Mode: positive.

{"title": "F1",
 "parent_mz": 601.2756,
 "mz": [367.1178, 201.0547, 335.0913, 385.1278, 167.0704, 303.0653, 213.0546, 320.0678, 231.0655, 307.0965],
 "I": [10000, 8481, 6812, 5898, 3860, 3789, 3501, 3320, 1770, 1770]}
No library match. Tentative formulas, best first: C31H41N2O10+, score 0.36. Energy setting: 27.5.

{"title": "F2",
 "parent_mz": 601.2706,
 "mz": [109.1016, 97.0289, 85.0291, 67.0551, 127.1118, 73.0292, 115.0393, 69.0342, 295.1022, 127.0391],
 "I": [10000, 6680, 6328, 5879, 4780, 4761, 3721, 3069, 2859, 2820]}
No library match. Tentative formulas, best first: C26H41N4O12+, score 0.08. By mass alone: 127.1118 C8H15O+, 127.0391 C6H7O3+, 115.0393 C5H7O3+, 109.1016 C8H13+, 97.0289 C5H5O2+, 85.0291 C4H5O2+, 69.0342 C4H5O+. Energy setting: 27.5.

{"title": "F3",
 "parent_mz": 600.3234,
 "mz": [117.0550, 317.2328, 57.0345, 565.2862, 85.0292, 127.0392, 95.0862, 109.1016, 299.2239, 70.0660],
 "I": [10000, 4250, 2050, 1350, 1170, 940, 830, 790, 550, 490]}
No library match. Tentative formulas, best first: C26H50NO14+, score 0.56. Top candidate: [M+NH4]+ of C26H46O14. Under C26H50NO14+: fragments: 565.2862 C26H45O13+, 317.2328 C17H33O5+, 127.0392 C6H7O3+, 117.0550 C5H9O3+, 109.1016 C8H13+, 95.0862 C7H11+, 85.0292 C4H5O2+, 57.0345 C3H5O+. Losses from the precursor: H2O + NH3 to 565.2862. Energy setting: 27.5.

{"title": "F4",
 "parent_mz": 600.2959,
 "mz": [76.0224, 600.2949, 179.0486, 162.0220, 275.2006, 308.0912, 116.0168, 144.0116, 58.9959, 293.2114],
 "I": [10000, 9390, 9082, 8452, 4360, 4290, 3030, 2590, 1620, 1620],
 "ann": ["C2H6NS+", "C28H46N3O9S+ (precursor)", "", "C5H8NO3S+", "C18H27O2+", "", "C4H6NOS+", "C5H6NO2S+", "C2H3S+", "C18H29O3+"]}
Ion formula probably C28H46N3O9S+. Likely class: Carboxylic acids and derivatives. Energy setting: 27.5.

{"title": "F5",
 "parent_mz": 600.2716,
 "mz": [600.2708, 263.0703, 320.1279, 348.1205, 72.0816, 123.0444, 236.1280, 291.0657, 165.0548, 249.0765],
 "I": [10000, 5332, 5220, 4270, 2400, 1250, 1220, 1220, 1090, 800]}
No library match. No confident formula. By mass alone: 123.0444 C7H7O2+. Energy setting: 27.5.

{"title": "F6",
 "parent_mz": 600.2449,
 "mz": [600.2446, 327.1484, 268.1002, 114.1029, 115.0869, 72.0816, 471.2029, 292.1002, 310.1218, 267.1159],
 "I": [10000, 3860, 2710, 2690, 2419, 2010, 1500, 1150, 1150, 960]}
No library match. No confident formula. Losses from the precursor: C5H7NO3 to 471.2029. By mass alone: 115.0869 C5H11N2O+, 114.1029 C5H12N3+. Energy setting: 27.5.

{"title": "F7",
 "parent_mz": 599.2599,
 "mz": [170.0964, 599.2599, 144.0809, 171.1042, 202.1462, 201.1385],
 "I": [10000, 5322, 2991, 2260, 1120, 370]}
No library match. Tentative formulas, best first: C31H39N2O10+, score 0.27. By mass alone: 170.0964 C12H12N+, 144.0809 C10H10N+. Energy setting: 27.5.

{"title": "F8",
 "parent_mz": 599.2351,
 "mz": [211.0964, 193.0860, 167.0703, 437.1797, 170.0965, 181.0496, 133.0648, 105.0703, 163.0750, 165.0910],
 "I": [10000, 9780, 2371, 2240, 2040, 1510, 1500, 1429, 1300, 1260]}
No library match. Tentative formulas, best first: C29H35N4O10+, score 0.09. By mass alone: 170.0965 C12H12N+, 105.0703 C8H9+. Energy setting: 27.5.

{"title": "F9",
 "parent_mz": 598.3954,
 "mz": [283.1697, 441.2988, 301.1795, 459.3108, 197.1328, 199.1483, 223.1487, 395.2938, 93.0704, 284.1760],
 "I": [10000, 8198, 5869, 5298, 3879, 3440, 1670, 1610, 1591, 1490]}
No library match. No confident formula. By mass alone: 93.0704 C7H9+. Energy setting: 27.5.

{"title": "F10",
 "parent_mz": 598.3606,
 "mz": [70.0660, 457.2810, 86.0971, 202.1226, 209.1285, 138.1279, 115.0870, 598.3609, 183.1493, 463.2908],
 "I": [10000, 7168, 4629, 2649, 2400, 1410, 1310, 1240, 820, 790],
 "ann": ["C4H8N+", "C25H37N4O4+", "C5H12N+", "C13H16NO+", "C11H17N2O2+", "C9H16N+", "C5H11N2O+", "C32H48N5O6+ (precursor)", "C10H19N2O+", "C24H39N4O5+"]}
C32H48N5O6+; most likely C32H47N5O6 as [M+H]+. No structure assigned. Likely class: Carboxylic acids and derivatives. Energy setting: 27.5.

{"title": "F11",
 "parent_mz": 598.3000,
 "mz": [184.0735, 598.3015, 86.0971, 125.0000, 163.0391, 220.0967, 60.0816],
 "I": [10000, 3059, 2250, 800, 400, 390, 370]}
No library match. Tentative formulas, best first: C26H49NO12P+, score 0.25. By mass alone: 86.0971 C5H12N+. Energy setting: 27.5.

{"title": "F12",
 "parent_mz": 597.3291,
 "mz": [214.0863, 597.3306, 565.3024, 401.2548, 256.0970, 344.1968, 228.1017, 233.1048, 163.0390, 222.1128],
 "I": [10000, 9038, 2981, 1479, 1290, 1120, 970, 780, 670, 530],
 "ann": ["C13H12NO2+", "C32H45N4O7+ (precursor)", "C31H41N4O6+ (CH4O lost)", "", "C15H14NO3+", "C19H26N3O3+", "C14H14NO2+", "", "C9H7O3+", "C12H16NO3+"]}
Ion formula probably C32H45N4O7+. Energy setting: 27.5.

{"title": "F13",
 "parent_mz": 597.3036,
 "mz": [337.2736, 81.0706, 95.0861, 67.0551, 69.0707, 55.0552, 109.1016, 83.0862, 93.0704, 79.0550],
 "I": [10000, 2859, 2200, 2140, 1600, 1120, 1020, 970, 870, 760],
 "ann": ["C21H37O3+", "C6H9+", "C7H11+", "C5H7+", "C5H9+", "C4H7+", "C8H13+", "C6H11+", "C7H9+", "C6H7+"]}
A weak lead: LPI 18:2, C27H49O12P, [M+H]+. Energy setting: 27.5.

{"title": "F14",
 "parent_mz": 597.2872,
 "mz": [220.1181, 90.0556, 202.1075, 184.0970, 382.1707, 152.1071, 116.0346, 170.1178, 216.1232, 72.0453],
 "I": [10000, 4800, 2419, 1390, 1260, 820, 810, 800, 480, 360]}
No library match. Tentative formulas, best first: C25H45N2O14+, score 0.39. By mass alone: 170.1178 C9H16NO2+, 152.1071 C9H14NO+, 116.0346 C4H6NO3+, 90.0556 C3H8NO2+. Energy setting: 27.5.

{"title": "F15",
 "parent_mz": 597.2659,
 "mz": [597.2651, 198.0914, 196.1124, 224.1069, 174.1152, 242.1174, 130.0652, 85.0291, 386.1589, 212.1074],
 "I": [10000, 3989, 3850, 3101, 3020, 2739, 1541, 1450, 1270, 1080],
 "ann": ["C28H41N2O12+ (precursor)", "C13H12NO+", "C14H14N+", "C15H14NO+", "C11H14N2+•", "C15H16NO2+", "C9H8N+", "C4H5O2+", "C18H26O9+•", "C14H14NO+"]}
Ion formula probably C28H41N2O12+. Energy setting: 27.5.

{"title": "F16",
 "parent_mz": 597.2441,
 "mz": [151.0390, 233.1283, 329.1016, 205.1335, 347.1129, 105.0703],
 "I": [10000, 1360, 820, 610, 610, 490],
 "ann": ["C8H7O3+", "C13H17N2O2+", "C18H17O6+", "C12H17N2O+", "C18H19O7+", "C8H9+"]}
Ion formula probably C31H37N2O10+. Energy setting: 27.5.

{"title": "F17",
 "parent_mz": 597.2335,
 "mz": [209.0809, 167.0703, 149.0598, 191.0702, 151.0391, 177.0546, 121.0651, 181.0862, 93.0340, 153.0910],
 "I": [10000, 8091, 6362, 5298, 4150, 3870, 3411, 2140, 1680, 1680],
 "ann": ["C11H13O4+", "C9H11O3+", "C9H9O2+", "C11H11O3+", "C8H7O3+", "C10H9O3+", "C8H9O+", "C10H13O3+", "C6H5O+", "C9H13O2+"]}
Ion formula probably C32H37O11+. Energy setting: 27.5.

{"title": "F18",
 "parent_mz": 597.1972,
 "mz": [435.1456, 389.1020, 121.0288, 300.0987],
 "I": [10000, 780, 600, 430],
 "ann": ["C25H23O7+", "C23H17O6+", "C7H5O2+", ""]}
Ion formula probably C31H33O12+. Energy setting: 27.5.

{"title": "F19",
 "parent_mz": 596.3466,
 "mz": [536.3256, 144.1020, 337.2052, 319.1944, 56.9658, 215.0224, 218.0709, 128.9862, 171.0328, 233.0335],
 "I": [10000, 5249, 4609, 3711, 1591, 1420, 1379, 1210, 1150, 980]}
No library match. No confident formula. Losses from the precursor: C2H4O2 to 536.3256. By mass alone: 144.1020 C7H14NO2+. Energy setting: 27.5.

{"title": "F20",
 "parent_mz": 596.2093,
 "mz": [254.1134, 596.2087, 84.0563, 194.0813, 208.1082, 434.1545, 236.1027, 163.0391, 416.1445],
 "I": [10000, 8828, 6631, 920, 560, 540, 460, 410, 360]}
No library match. Tentative formulas, best first: C26H34N3O13+, score 0.10. Energy setting: 27.5.

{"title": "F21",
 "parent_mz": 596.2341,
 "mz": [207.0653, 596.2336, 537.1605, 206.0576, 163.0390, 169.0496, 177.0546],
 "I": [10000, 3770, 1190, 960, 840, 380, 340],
 "ann": ["C11H11O4+", "C28H38NO13+ (precursor)", "C25H29O13+ (C3H9N lost)", "", "C9H7O3+", "", ""]}
Ion formula probably C28H38NO13+. Energy setting: 27.5.

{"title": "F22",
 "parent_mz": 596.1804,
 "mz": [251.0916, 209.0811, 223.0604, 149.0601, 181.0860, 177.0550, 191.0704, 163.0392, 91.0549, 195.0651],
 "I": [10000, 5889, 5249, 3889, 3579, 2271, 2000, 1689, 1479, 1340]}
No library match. Tentative formulas, best first: C27H34NO12S+, score 0.21. By mass alone: 91.0549 C7H7+. Energy setting: 27.5.

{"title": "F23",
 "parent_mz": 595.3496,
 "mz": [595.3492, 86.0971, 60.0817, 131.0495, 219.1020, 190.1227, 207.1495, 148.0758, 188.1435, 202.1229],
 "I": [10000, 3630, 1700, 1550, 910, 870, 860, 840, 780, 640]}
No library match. No confident formula. By mass alone: 86.0971 C5H12N+. Possible markers: 86.0971 (leucine or isoleucine immonium). Energy setting: 27.5.

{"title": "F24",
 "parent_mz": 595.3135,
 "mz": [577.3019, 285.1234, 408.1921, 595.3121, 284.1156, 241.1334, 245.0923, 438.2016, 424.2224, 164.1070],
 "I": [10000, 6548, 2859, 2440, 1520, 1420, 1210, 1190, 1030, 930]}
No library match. Tentative formulas, best first: C32H43N4O7+, score 0.29. By mass alone: 164.1070 C10H14NO+. Energy setting: 27.5.

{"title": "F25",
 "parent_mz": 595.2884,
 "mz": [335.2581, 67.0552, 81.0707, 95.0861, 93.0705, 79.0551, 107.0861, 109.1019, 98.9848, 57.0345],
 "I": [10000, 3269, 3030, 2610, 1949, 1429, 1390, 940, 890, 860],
 "ann": ["C21H35O3+", "C5H7+", "C6H9+", "C7H11+", "C7H9+", "C6H7+", "C8H11+", "C8H13+", "H4O4P+", "C3H5O+"]}
A weak lead: LPI 18:3, C27H47O12P, [M+H]+. Energy setting: 27.5.

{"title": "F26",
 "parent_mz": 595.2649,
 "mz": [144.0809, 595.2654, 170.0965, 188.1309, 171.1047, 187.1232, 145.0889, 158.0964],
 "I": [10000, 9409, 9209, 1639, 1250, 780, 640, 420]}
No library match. Tentative formulas, best first: C32H39N2O9+, score 0.25. By mass alone: 170.0965 C12H12N+, 144.0809 C10H10N+. Energy setting: 27.5.

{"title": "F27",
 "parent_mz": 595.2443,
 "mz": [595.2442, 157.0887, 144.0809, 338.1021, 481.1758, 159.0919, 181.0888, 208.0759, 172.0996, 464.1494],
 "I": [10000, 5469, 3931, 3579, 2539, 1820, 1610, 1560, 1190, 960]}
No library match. Tentative formulas, best first: C35H35N2O7+, score 0.36. By mass alone: 159.0919 C10H11N2+, 144.0809 C10H10N+. Possible markers: 159.0919 (tryptophan immonium). Energy setting: 27.5.

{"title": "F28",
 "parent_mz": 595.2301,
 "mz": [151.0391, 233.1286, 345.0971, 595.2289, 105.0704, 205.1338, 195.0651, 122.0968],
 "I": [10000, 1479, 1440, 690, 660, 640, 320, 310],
 "ann": ["C8H7O3+", "C13H17N2O2+", "C16H15N3O6+•", "C32H31N6O6+ (precursor)", "C8H9+", "C12H17N2O+", "", ""]}
Ion formula probably C32H31N6O6+. Energy setting: 27.5.

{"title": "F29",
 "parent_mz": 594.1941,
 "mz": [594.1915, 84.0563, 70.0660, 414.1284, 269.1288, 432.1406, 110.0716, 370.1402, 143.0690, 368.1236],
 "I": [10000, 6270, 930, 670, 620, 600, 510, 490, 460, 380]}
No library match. No confident formula. By mass alone: 110.0716 C5H8N3+. Energy setting: 27.5.

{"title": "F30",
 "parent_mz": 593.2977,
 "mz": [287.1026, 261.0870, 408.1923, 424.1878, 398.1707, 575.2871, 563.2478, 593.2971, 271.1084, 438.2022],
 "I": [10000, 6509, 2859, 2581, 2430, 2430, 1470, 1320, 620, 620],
 "ann": ["C15H15N2O4+", "C13H13N2O4+", "C23H26N3O4+", "C23H26N3O5+", "C21H24N3O5+", "C32H39N4O6+ (H2O lost)", "", "C32H41N4O7+ (precursor)", "C15H15N2O3+", "C24H28N3O5+"]}
Ion formula probably C32H41N4O7+. Energy setting: 27.5.

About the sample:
Source given for the study: Selaginella moellendorffii
Instrument: Q Exactive
Study: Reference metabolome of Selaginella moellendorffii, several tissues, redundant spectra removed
